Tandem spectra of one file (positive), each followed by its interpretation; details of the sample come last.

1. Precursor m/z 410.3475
89.060 100
133.086 53
393.321 27 C21H45O6+ (NH3 lost)
239.149 22 C10H23O6+
85.102 22 C6H13+
177.112 10
195.123 5 C8H19O5+
243.232 4
151.097 4 C6H15O4+
97.102 4 C7H13+
Assignment: [M+NH4]+ of C21H44O6; a weak lead is 2-[2-[2-[2-(2-undecoxyethoxy)ethoxy]ethoxy]ethoxy]ethanol, CCCCCCCCCCCOCCOCCOCCOCCOCCO or something close to it. Estimated probability 0.66. It comes off at 10.6 min.
Candidates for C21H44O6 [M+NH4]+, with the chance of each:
- 2-[2-[2-[2-(2-undecoxyethoxy)ethoxy]ethoxy]ethoxy]ethanol, CCCCCCCCCCCOCCOCCOCCOCCOCCO 0.66
- CC(C)CCCCCCCCOCCOCCOCCOCCOCCO 0.05
- none of these 0.29

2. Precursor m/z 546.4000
89.060 100
133.086 71
121.065 42 C8H9O+
291.232 37 C19H31O2+
247.206 30 C17H27O+
165.091 29 C10H13O2+
85.102 22 C6H13+
403.233 20 C20H35O8+
529.374 18 C29H53O8+ (NH3 lost)
177.112 17
209.117 14 C12H17O3+
147.080 12 C10H11O+
87.045 10 C4H7O2+
335.258 8
93.070 8 C7H9+
149.096 6
163.112 5 C11H15O+
315.180 5
95.086 4 C7H11+
135.081 4
Assignment: [M+NH4]+ of C29H52O8; a weak lead is CCCCCCCCCc1ccc(OCCOCCOCCOCCOCCOCCOCCO)cc1 or something close to it. Estimated probability 0.52. It comes off at 10.6 min.
Candidates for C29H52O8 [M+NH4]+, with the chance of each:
- CCCCCCCCCc1ccc(OCCOCCOCCOCCOCCOCCOCCO)cc1 0.22
- CCCCCCC(C)(C)c1ccc(OCCOCCOCCOCCOCCOCCOCCO)cc1 0.18
- none of these 0.60

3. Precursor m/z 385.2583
195.102 100 C11H15O3+
237.112 62
227.128 34 C12H19O4+
209.117 26 C12H17O3+
149.096 24
177.091 23 C11H13O2+
223.096 21
279.159 14
211.133 11 C12H19O3+
179.107 10 C11H15O2+
167.107 10 C10H15O2+
83.050 10 C5H7O+
121.101 9
181.122 7 C11H17O2+
311.185 7 C17H27O5+ (C4H10O lost)
155.070 7 C8H11O3+
135.081 6
107.086 6 C8H11+
269.175 5 C15H25O4+
267.195 5 C16H27O3+
255.122 5
199.133 4 C11H19O3+
Assignment: Likely formula C21H36O6 ([M+H]+, ion C21H37O6+). Estimated probability 0.89. It comes off at 10.6 min.

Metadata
Species named by the depositors: Lingulodinium
Mass spectrometer: Q Exactive
Setting: coastal pier, red tide bloom
Method: positive mode
Material: sea spray aerosol (PPL extracted)
Title: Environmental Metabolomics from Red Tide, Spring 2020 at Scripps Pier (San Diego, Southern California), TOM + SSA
